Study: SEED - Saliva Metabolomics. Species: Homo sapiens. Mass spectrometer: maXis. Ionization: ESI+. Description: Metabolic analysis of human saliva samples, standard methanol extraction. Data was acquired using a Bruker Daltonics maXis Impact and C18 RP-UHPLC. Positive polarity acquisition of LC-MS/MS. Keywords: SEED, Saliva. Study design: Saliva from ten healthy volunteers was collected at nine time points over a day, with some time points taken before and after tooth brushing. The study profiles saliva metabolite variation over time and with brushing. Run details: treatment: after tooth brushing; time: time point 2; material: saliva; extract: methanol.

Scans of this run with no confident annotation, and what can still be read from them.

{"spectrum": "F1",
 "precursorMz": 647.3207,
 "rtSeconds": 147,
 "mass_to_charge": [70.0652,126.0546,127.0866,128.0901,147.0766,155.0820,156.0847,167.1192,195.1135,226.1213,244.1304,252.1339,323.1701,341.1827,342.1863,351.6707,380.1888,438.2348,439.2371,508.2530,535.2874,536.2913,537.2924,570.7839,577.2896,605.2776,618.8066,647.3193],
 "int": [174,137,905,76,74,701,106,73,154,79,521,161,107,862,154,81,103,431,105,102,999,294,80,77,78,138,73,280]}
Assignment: By mass alone: 147.0766 C5H11N2O3+, 127.0866 C6H11N2O+, 70.0652 C4H8N+. No confident formula. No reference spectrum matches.

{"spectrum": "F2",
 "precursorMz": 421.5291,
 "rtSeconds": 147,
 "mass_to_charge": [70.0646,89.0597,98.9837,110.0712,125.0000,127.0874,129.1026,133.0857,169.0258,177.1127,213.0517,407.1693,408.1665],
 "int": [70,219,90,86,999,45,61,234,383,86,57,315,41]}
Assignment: By mass alone: 129.1026 C6H13N2O+, 110.0712 C5H8N3+, 89.0597 C4H9O2+, 70.0646 C4H8N+. No confident formula. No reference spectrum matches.

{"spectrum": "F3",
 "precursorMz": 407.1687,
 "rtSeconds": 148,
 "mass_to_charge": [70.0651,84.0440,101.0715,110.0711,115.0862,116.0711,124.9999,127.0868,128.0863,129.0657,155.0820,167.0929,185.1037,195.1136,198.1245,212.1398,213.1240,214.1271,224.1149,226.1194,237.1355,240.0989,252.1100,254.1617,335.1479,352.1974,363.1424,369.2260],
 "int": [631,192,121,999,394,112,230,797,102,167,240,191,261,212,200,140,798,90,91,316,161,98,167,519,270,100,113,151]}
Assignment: By mass alone: 129.0657 C5H9N2O2+, 127.0868 C6H11N2O+, 116.0711 C5H10NO2+, 115.0862 C5H11N2O+, 110.0711 C5H8N3+, 101.0715 C4H9N2O+, 84.0440 C4H6NO+, 70.0651 C4H8N+. No confident formula. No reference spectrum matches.

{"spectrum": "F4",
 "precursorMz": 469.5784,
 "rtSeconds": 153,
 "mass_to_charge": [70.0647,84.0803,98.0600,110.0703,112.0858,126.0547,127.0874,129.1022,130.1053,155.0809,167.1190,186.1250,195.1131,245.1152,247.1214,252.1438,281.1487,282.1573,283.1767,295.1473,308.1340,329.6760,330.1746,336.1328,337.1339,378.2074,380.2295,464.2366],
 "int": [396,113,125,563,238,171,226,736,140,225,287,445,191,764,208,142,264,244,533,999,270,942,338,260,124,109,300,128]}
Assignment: By mass alone: 129.1022 C6H13N2O+, 127.0874 C6H11N2O+, 84.0803 C5H10N+, 70.0647 C4H8N+. No confident formula. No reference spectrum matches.

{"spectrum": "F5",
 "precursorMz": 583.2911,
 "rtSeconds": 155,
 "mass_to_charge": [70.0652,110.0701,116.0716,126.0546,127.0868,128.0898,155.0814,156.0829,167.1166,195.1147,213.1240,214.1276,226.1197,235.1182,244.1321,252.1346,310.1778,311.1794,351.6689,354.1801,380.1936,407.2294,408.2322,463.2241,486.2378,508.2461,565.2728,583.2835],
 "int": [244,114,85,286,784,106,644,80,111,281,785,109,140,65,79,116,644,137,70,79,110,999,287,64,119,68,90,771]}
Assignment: By mass alone: 127.0868 C6H11N2O+, 70.0652 C4H8N+. No confident formula. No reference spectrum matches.

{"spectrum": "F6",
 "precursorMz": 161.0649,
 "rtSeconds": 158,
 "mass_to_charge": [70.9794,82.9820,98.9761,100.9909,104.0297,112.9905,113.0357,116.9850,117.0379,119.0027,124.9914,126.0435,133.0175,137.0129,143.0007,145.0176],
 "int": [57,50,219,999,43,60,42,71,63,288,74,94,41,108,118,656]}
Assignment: Reads as calcium adduct ion (CaC9H13+).

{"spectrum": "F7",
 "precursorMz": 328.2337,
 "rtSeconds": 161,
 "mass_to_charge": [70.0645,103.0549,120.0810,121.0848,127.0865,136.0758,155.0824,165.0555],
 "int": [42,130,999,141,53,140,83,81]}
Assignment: By mass alone: 120.0810 C8H10N+, 103.0549 C8H7+. No confident formula. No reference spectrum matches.

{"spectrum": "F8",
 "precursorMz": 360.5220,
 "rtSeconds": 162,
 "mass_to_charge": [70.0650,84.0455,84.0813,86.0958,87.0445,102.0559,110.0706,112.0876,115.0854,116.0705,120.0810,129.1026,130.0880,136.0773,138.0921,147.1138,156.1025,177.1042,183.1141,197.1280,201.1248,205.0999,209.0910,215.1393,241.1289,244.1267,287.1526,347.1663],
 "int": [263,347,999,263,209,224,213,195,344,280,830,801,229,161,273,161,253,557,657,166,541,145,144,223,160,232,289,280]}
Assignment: By mass alone: 156.1025 C8H14NO2+, 138.0921 C8H12NO+, 129.1026 C6H13N2O+, 120.0810 C8H10N+, 116.0705 C5H10NO2+, 110.0706 C5H8N3+, 87.0445 C4H7O2+, 86.0958 C5H12N+, 84.0813 C5H10N+, 70.0650 C4H8N+. No confident formula. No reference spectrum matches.
